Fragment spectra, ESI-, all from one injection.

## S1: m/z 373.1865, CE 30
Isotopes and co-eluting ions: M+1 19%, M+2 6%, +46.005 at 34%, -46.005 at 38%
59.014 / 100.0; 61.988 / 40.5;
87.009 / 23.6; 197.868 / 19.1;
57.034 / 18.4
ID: Tentative composition C18H29O8-. (p = 0.89). tR 1180 s.

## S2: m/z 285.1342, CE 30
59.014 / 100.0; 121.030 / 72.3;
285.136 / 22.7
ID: Composition C14H21O6-; not identified further. This scan alone may not settle the call. (p = 0.96) The spectrum may be mixed. tR 1180 s.

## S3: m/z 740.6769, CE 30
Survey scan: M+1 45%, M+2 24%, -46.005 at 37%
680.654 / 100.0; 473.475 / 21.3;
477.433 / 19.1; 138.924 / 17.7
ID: Composition C45H90NO6-; not identified further. tR 1180 s.

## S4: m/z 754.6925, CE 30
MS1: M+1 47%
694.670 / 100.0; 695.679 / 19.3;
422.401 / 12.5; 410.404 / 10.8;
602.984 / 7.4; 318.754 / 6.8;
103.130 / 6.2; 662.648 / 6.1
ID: Composition C46H92NO6-; not identified further. tR 1180 s.

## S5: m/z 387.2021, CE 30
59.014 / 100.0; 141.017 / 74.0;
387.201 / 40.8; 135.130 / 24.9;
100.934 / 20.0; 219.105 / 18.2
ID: Tentative composition C19H31O8-. This scan alone may not settle the call. The spectrum may be mixed. tR 1180 s.

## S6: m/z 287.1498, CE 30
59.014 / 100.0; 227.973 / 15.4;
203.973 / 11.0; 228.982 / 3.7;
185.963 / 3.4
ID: Tentative composition C14H23O6-. (p = 0.57) The spectrum may be mixed. tR 1180 s.

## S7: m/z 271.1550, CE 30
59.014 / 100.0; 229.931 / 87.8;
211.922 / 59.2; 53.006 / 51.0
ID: Tentative composition C14H23O5-. The spectrum may be mixed. tR 1180 s.

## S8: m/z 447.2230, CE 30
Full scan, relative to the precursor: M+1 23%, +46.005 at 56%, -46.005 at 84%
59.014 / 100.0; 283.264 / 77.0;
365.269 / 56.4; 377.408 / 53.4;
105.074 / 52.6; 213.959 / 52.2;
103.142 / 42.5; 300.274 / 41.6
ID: Tentative composition C21H35O10-. Some main peaks are unassigned, so the spectrum may be mixed. tR 1181 s.

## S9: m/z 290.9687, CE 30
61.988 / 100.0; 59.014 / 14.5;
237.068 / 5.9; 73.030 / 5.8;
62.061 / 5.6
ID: Formula candidates: C9H2F3N2O4S- (score 0.97, explains 48%). The spectrum may be mixed. tR 1181 s.

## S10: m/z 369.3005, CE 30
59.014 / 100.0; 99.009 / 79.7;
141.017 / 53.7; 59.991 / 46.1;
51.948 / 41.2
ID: Tentative composition C22H41O4-. (p = 0.85) The spectrum may be mixed. tR 1181 s.

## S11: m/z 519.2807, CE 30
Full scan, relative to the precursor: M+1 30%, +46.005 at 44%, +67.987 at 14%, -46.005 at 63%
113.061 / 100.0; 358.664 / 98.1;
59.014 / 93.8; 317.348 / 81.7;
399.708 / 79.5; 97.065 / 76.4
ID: Tentative composition C25H43O11-. Another ion of the same compound would help confirm this. (p = 0.66). tR 1181 s.

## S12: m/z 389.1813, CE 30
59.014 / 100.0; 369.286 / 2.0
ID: Tentative composition C18H29O9-. (p = 0.89) The spectrum may be mixed. tR 1181 s.

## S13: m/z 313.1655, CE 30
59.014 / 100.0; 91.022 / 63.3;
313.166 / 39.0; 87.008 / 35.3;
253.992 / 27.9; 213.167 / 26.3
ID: Tentative composition C16H25O6-. (p = 0.65) The spectrum may be mixed. tR 1182 s.

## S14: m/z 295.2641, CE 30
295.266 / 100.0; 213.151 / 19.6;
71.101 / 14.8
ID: Tentative composition C19H35O2-. Another ion of the same compound would help confirm this. The spectrum may be mixed. tR 1182 s.

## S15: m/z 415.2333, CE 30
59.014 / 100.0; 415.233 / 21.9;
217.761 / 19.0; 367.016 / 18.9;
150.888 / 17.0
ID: Tentative composition C21H35O8-. (p = 0.81) The spectrum may be mixed. tR 1182 s.

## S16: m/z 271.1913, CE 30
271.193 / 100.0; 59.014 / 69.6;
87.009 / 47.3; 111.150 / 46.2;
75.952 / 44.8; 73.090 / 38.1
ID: Composition C15H27O4-; not identified further. The spectrum may be mixed. tR 1182 s.

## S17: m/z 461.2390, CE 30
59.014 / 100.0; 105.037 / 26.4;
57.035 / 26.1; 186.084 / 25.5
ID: Tentative composition C22H37O10-. This scan alone may not settle the call. (p = 0.88) The spectrum may be mixed. tR 1182 s.

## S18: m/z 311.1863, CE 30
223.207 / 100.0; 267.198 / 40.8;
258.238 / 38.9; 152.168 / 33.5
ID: Losses from the precursor: CO2 to 267.198. Composition C17H27O5-; not identified further. The spectrum may be mixed. tR 1182 s.

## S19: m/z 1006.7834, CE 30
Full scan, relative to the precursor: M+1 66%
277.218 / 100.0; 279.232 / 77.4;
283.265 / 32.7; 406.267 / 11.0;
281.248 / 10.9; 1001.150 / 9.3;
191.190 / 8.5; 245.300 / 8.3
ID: Likely formula C59H110NO9P ([M-H]-, ion C59H109NO9P-). (p = 0.85). tR 1182 s.
Ranked candidates for C59H110NO9P [M-H]-: CCC=CCC=CCC=CCCCCCCCC(=O)OCC(COP(=O)(O)OCCNC(=O)CCCCCCCCCCCCCCCCC)OC(=O)CCCCCCCCCCCCCCCCC, p=0.30; CCC=CCC=CCC=CCCCCCCCC(=O)OCC(COP(=O)(O)OCCNC(=O)CCCCCCCCCCCCCCC)OC(=O)CCCCCCCCCCCCCCCCCCC, p=0.05; not listed, p=0.65

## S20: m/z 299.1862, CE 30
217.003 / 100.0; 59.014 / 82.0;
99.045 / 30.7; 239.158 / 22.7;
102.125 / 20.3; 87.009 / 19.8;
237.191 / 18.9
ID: Tentative composition C16H27O5-. This scan alone may not settle the call. The spectrum may be mixed. tR 1182 s.

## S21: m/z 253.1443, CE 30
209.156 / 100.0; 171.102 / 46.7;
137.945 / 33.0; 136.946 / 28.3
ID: Losses from the precursor: CO2 to 209.156. Likely formula C14H22O4 ([M-H]-, ion C14H21O4-). (p = 0.76) The spectrum may be mixed. tR 1182 s.
Ranked candidates for C14H22O4 [M-H]-: C=C1C(=O)OC(CCCCCCCC)C1C(=O)O, p=0.26; 4-methyl-2-octyl-5-oxo-2H-furan-3-carboxylic acid, CCCCCCCCC1OC(=O)C(C)=C1C(=O)O, p=0.06; not listed, p=0.68

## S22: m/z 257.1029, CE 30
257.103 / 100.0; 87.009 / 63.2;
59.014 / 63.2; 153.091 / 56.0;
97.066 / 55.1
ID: Likely formula C12H18O6 ([M-H]-, ion C12H17O6-). (p = 0.75) The spectrum may be mixed. tR 1183 s.

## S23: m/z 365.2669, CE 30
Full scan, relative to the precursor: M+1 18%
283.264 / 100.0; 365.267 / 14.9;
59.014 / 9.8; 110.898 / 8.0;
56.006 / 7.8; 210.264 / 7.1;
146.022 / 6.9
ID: Tentative composition C20H38NaO4-. Another ion of the same compound would help confirm this. (p = 0.87). tR 1183 s.

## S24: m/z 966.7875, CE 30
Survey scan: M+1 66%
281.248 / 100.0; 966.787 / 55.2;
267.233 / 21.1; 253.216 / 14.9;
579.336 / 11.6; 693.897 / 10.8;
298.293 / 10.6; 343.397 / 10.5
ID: Likely formula C57H110NO8P ([M-H]-, ion C57H109NO8P-). Likely class: Glycerophospholipids. This scan alone may not settle the call. (p = 0.80). tR 1183 s.
Ranked candidates for C57H110NO8P [M-H]-: CCCCCCCCC=CCCCCCCCC(=O)OC(COC=CCCCCCCCCCCCCCCCC)COP(=O)(O)OCCNC(=O)CCCCCCCCCCCCCCC, p=0.09; CCCCCCCCCCCC=CCCCCC(=O)OC(COC=CCCCCCCCCCCCCCC)COP(=O)(O)OCCNC(=O)CCCCCCCCCCCCCCCCC, p=0.05; CCCCCCCCC=CCCCCCCCC(=O)OC(COC=CCCCCCCCCCCCCCCCCCCCCCCCCCC)COP(=O)(O)OCCNC(=O)CCCCC, p=0.03; not listed, p=0.83

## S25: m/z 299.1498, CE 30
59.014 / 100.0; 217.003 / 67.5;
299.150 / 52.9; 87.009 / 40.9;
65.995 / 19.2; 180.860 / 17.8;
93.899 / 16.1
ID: Tentative composition C15H23O6-. This scan alone may not settle the call. (p = 0.71) The spectrum may be mixed. tR 1183 s.

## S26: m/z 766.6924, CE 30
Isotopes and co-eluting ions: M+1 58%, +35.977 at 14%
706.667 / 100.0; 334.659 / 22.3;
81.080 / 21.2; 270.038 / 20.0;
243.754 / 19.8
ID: Tentative composition C47H92NO6-. tR 1183 s.

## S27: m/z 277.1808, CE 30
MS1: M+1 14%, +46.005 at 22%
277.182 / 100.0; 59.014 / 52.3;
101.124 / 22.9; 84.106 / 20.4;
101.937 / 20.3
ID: Tentative composition C17H25O3-. tR 1183 s.

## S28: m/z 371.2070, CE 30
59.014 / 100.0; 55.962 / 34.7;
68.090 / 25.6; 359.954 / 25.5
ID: Tentative composition C19H31O7-. (p = 0.85) The spectrum may be mixed. tR 1184 s.

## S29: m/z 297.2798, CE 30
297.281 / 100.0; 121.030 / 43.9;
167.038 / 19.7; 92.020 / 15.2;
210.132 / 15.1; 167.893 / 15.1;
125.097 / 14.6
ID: Tentative composition C19H37O2-. The spectrum may be mixed. tR 1184 s.

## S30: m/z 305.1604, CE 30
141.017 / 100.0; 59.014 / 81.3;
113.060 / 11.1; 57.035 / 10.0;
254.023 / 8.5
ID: Tentative composition C14H25O7-. This scan alone may not settle the call. Some main peaks are unassigned, so the spectrum may be mixed. The spectrum may be mixed. tR 1184 s.

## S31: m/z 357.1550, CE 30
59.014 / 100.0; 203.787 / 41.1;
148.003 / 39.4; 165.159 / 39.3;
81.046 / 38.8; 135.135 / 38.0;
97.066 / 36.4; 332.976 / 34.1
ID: Tentative composition C17H25O8-. This scan alone may not settle the call. Some main peaks are unassigned, so the spectrum may be mixed. The spectrum may be mixed. tR 1184 s.

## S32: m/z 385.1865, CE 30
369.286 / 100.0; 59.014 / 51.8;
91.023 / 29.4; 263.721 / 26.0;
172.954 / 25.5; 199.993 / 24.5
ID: Tentative composition C19H29O8-. Another ion of the same compound would help confirm this. Some main peaks are unassigned, so the spectrum may be mixed. The spectrum may be mixed. tR 1184 s.

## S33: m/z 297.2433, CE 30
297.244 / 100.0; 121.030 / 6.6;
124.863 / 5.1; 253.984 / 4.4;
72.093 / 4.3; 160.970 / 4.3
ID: Tentative composition C18H33O3-. The spectrum may be mixed. tR 1184 s.

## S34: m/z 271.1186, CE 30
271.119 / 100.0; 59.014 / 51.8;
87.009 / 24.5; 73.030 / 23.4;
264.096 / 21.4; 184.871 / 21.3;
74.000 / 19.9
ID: Tentative composition C13H19O6-. (p = 0.81) The spectrum may be mixed. tR 1184 s.

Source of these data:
Organism: Caenorhabditis elegans
Acquired on: Thermo Orbitrap ID-X Tribrid
Study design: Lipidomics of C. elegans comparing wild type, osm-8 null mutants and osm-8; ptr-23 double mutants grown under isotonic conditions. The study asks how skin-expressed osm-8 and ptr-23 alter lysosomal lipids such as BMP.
Medium: NGM plates with OP50, 51 mM NaCl
Time: day 1 adult
Method: negative mode lipidomics, C18
Material: whole worms (day 1 adults)
Genotype: wild type
Project: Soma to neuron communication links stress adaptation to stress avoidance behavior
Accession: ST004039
